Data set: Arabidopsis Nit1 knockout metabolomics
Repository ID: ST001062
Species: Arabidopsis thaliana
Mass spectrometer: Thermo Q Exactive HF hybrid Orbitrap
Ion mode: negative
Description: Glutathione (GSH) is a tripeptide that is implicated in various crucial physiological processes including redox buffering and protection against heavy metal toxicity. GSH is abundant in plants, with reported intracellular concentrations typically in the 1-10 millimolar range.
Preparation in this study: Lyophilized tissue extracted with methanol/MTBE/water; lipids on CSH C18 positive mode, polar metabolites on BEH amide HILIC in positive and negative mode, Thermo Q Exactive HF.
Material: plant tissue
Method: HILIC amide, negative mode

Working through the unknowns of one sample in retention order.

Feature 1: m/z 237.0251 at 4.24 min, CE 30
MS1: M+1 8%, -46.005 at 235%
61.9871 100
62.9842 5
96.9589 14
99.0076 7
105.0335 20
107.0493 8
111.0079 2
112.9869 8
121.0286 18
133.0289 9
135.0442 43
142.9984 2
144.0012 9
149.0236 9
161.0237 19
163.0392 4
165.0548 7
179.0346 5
The ion is C7H9O9-. This ion alone may not settle the call. Some main peaks are unassigned, so the spectrum may be mixed.

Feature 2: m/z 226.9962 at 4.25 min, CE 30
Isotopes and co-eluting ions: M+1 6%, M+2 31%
57.0333 11 C3H5O-
71.0126 18 C3H3O2-
73.0282 6 C3H5O2-
83.0126 8 C4H3O2-
84.9919 2
85.0282 12 C4H5O2-
99.0076 100 C4H3O3-
111.0077 37 C5H3O3-
112.9869 73 C4HO4-
129.0184 19 C5H5O4-
142.9977 9 C5H3O5-
173.0085 26 C6H5O6-
191.0191 4 C6H7O7-
208.9863 3
226.9962 11 C6H8ClO7- precursor
Likely formula C6H9ClO7 ([M-H]-, ion C6H8ClO7-). Confidence 0.81.
Ranked candidates: O=C1OC(C(O)CO)C2(O)OC12O as [M+Cl]- (0.08); 5-[(1S)-1,2-dihydroxyethyl]-4-hydroperoxyoxolane-2,3-dione, O=C1OC(C(O)CO)C(OO)C1=O as [M+Cl]- (0.07); 5-[(1S)-1,2-dihydroxyethyl]-3,3-dihydroxyoxolane-2,4-dione, O=C1OC(C(O)CO)C(=O)C1(O)O as [M+Cl]- (0.06); O=C(O)C(O)C(O)C(Cl)C(O)C(=O)O as [M-H]- (in silico) (0.04); not listed (0.75)

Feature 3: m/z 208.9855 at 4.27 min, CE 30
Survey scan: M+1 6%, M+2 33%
71.0126 2
99.0076 9 C4H3O3-
112.9869 20 C4HO4-
142.9976 100 C5H3O5-
173.0085 23 C6H5O6-
Tentatively Dehydroascorbic acid, O=C1OC(C(O)CO)C(=O)C1=O (C6H6O6, [M+Cl]-). Confidence 0.53.
Ranked candidates for C6H6O6 [M+Cl]-: Dehydroascorbic acid, O=C1OC(C(O)CO)C(=O)C1=O (0.53); not listed (0.47)

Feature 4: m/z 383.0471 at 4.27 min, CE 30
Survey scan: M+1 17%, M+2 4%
57.0333 12 C3H5O-
71.0126 13 C3H3O2-
84.0947 6
85.0284 8 C4H5O2-
99.0075 47 C4H3O3-
111.0075 27 C5H3O3-
112.9869 68 C4HO4-
120.9178 7
129.0185 44 C5H5O4-
142.9976 72 C5H3O5-
147.0292 8 C5H7O5-
173.0084 100 C6H5O6-
191.0205 8
302.0799 7
365.1349 8
Ion formula probably C12H15O14-. Confidence 0.82.
Ranked candidates for C6H8O7 [2M-H]-: 5-[(1S)-1,2-dihydroxyethyl]-3,4,5-trihydroxyfuran-2-one, O=C1OC(O)(C(O)CO)C(O)=C1O (0.19); 5-[(1S)-1,2-dihydroxyethyl]-3,3-dihydroxyoxolane-2,4-dione, O=C1OC(C(O)CO)C(=O)C1(O)O (0.15); 1-(hydroxymethyl)ethane-1,1,2-tricarboxylic acid, O=C(O)CC(CO)(C(=O)O)C(=O)O (0.05); not listed (0.61)

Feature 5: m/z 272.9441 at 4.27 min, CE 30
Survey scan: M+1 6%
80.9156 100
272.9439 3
Reads as inorganic or metal-containing ion. A better scan would help confirm this. Confidence 0.78.

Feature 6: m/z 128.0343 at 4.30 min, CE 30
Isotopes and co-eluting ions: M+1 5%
80.9761 1
82.0284 1 C4H4NO-
128.0343 100 C5H6NO3- precursor
The ion is C5H6NO3-. A better scan would help confirm this. Confidence 0.93.

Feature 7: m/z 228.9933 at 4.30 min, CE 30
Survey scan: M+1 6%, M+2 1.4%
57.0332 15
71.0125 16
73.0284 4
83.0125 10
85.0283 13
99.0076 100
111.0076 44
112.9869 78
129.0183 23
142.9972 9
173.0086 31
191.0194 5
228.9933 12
Likely formula C6H9ClO7 ([M-H]-, ion C6H8ClO7-). What was isolated is the M+2 isotope of that ion. Confidence 0.72.

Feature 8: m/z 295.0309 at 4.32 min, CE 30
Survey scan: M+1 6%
59.0125 38 C2H3O2-
78.9176 65
80.9156 39
103.0026 100 C3H3O4-
Ion formula probably C9H11O11-. A better scan would help confirm this. Confidence 0.86.
Ranked candidates for C9H12O11 [M-H]-: O=C1OC(O)(CO)C(=O)OC(O)(CO)C(=O)OC1CO (0.19); O=COC1OC(OC(C(=O)O)C(=O)O)C(O)C(O)C1O (0.06); not listed (0.75)

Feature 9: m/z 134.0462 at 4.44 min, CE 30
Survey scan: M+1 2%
92.0243 6 C4H2N3-
107.0352 25 C4H3N4-
134.0462 100 C5H4N5- precursor
Likely formula C5H5N5 ([M-H]-, ion C5H4N5-). A better scan would help confirm this. Confidence 0.92.
Ranked candidates for C5H5N5 [M-H]-: Adenine, Nc1nc[nH]c2ncnc1-2 (0.26); 1H-Pyrazolo[3,4-d]pyrimidin-4-amine, Nc1ncnc2[nH]ncc12 (0.06); not listed (0.68)

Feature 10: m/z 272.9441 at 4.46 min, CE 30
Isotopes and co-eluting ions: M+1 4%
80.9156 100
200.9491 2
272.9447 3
Reads as inorganic or metal-containing ion. Confidence 0.80.

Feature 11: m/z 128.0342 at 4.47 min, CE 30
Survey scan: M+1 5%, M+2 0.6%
57.9370 1
82.0284 1 C4H4NO-
128.0343 100 C5H6NO3- precursor
The ion is C5H6NO3-. Confidence 0.91.

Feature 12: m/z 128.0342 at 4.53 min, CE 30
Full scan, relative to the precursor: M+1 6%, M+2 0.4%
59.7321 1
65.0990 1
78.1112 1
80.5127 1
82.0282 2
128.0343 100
Ion formula probably C5H6NO3-. A better scan would help confirm this.

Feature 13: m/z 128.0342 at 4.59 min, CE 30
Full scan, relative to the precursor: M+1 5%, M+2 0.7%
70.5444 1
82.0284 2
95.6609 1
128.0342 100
The ion is C5H6NO3-. A better scan would help confirm this.

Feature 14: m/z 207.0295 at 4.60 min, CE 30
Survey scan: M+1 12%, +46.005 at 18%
119.0491 100 C8H7O-
163.0393 18 C9H7O3-
207.0296 57 C10H7O5- precursor
Likely formula C10H8O5 ([M-H]-, ion C10H7O5-). Confidence 0.99.
Ranked candidates for C10H8O5 [M-H]-: 4-(2-carboxyethenyl)-2-hydroxybenzoic acid, O=C(O)C=Cc1ccc(C(=O)O)c(O)c1 (0.08); 5-[(E)-2-carboxyethenyl]-2-hydroxybenzoic acid, O=C(O)C=Cc1ccc(O)c(C(=O)O)c1 (0.04); 2-(4-hydroxy-3-oxo-1H-2-benzofuran-1-yl)acetic acid, O=C(O)CC1OC(=O)c2c(O)cccc21 (0.04); not listed (0.84)

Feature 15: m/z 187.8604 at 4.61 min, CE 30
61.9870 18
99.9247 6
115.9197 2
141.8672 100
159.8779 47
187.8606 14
Reads as inorganic or metal-containing ion. Confidence 0.80.
